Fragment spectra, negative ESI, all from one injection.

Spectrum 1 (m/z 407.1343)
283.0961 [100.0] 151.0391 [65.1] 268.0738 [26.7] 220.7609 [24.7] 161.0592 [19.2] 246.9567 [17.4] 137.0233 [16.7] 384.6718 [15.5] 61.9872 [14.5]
Ion formula C20H23O9-; adduct and structure open.

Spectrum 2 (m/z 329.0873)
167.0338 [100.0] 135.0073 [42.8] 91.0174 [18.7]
Ion C14H17O9-, likely [M-H]- of C14H18O9; structure open.

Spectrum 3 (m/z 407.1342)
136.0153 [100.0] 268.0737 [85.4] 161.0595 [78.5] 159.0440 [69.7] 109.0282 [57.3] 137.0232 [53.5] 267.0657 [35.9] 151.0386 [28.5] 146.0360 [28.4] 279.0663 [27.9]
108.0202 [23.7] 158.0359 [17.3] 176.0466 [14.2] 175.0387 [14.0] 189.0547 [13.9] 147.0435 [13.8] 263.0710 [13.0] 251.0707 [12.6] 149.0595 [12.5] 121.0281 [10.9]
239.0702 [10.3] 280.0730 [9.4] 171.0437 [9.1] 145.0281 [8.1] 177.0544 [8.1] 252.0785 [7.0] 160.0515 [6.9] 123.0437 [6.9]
Ion formula C20H23O9-; adduct and structure open. A better scan would help confirm this.

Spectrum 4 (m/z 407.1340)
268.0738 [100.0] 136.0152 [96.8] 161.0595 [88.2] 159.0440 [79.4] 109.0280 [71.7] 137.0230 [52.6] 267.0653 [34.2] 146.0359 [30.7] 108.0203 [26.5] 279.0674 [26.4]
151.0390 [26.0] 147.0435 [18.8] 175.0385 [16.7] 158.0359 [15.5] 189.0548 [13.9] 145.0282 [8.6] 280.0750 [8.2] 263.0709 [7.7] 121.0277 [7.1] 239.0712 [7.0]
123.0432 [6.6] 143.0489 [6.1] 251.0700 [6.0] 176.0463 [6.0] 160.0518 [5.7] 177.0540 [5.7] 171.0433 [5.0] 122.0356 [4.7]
Ion formula C20H23O9-; adduct and structure open. Another ion of the same compound would help confirm this.

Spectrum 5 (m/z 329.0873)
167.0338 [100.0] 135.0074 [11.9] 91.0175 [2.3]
Ion C14H17O9-, likely [M-H]- of C14H18O9; structure open.

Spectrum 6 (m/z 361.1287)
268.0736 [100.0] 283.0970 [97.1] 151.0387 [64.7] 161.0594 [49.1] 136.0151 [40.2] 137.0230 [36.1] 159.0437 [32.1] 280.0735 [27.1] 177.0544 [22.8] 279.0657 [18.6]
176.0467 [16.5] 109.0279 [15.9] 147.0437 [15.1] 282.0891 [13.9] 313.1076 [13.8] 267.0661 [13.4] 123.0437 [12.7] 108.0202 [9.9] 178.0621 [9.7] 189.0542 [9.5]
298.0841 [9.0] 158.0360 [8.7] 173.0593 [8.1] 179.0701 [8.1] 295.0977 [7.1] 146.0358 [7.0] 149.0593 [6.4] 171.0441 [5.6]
Tentatively 7-Hydroxytaxiresinol, COc1cc(C(O)C2COC(c3ccc(O)c(O)c3)C2CO)ccc1O or a related isomer (C19H22O7, [M-H]-).

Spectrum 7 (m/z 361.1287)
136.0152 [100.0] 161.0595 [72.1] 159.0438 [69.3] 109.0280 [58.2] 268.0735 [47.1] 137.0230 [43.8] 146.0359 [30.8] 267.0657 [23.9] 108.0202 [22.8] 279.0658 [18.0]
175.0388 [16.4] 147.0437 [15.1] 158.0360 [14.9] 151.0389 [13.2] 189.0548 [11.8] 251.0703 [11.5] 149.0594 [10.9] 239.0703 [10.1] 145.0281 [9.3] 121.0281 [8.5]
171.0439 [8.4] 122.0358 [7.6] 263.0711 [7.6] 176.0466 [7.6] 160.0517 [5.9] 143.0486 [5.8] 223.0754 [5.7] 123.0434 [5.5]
Ion formula C19H21O7-; adduct and structure open.

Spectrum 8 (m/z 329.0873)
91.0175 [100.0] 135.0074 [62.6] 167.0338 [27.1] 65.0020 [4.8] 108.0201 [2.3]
Ion formula C14H17O9-; adduct and structure open.

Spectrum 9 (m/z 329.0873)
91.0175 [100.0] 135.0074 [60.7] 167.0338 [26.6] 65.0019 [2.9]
Ion formula C14H17O9-; adduct and structure open.

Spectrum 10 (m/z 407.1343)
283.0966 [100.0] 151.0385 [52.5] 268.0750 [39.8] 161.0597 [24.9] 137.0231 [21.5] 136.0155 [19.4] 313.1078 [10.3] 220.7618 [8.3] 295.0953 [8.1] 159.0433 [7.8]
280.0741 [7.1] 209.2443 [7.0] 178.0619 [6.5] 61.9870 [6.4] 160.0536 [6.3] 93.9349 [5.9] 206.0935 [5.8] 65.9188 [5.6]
Tentatively 7-Hydroxytaxiresinol, COc1cc(C(O)C2COC(c3ccc(O)c(O)c3)C2CO)ccc1O or a related isomer (C19H22O7, [M+HCOO]-). Likely class: Furanoid lignans. (p = 0.51).
Fragment ions: 313.1078: C18H17O5-; 283.0966: C17H15O4-; 268.0750: C16H12O4-•
Chance of each structure for C19H22O7 [M+HCOO]-: 0.23 7-Hydroxytaxiresinol, COc1cc(C(O)C2COC(c3ccc(O)c(O)c3)C2CO)ccc1O; 0.12 COc1cc(C2OCC(C(O)c3ccc(O)c(O)c3)C2CO)ccc1O; 0.65 something else

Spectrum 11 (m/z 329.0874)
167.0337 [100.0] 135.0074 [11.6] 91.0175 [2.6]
Ion C14H17O9-, likely [M-H]- of C14H18O9; structure open.

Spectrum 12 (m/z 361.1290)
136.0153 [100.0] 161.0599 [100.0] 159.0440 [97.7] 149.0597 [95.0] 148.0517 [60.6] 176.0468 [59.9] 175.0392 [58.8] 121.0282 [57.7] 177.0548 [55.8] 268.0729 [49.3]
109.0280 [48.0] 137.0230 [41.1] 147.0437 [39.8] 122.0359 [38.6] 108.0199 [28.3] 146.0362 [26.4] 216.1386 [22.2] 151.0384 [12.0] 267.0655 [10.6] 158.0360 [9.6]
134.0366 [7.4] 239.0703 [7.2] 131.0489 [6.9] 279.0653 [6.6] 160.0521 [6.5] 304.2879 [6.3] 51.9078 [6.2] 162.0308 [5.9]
Ion formula C19H21O7-; adduct and structure open.

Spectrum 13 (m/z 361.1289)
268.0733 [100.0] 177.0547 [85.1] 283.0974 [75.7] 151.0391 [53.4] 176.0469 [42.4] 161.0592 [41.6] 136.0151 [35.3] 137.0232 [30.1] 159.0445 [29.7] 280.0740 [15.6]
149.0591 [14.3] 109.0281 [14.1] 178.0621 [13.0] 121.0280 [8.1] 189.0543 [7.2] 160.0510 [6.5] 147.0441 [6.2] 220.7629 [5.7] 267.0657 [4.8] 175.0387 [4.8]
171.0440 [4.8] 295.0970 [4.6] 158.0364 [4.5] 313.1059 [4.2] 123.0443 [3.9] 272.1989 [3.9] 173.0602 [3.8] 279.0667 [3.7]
Tentatively 7-Hydroxytaxiresinol, COc1cc(C(O)C2COC(c3ccc(O)c(O)c3)C2CO)ccc1O or a related isomer (C19H22O7, [M-H]-). Likely class: Furanoid lignans. (p = 0.51).
Fragment ions: 295.0970: C18H15O4-; 283.0974: C17H15O4-; 280.0740: C17H12O4-•; 268.0733: C16H12O4-•; 267.0657: C16H11O4-; 177.0547: C10H9O3-; 159.0445: C10H7O2-

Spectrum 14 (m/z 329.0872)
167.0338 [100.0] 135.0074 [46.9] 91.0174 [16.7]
Ion C14H17O9-, likely [M-H]- of C14H18O9; structure open.

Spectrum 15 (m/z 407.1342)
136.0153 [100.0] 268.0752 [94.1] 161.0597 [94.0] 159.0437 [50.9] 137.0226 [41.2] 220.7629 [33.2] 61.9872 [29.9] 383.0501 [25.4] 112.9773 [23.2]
Ion formula C20H23O9-; adduct and structure open. A better scan would help confirm this.

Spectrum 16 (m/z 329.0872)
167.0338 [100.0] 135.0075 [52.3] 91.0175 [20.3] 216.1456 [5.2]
Ion C14H17O9-, likely [M-H]- of C14H18O9; structure open.

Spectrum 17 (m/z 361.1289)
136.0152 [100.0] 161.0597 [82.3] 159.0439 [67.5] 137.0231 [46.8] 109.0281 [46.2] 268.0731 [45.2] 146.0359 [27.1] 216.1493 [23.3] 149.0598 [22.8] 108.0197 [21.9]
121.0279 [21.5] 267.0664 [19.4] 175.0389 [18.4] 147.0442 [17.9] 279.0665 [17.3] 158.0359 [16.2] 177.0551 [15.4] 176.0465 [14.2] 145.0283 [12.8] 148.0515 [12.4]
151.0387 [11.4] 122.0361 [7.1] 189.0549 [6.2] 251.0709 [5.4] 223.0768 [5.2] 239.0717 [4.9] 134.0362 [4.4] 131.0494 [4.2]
Ion formula C19H21O7-; adduct and structure open.

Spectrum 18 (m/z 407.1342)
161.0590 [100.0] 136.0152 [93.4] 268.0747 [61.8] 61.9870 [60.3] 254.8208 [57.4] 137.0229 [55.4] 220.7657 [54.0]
Ion formula C20H23O9-; adduct and structure open. A better scan would help confirm this. Much of the strong signal is not assigned to this ion.

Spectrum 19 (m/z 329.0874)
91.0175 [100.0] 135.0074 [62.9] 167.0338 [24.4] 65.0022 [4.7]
Ion formula C14H17O9-; adduct and structure open.
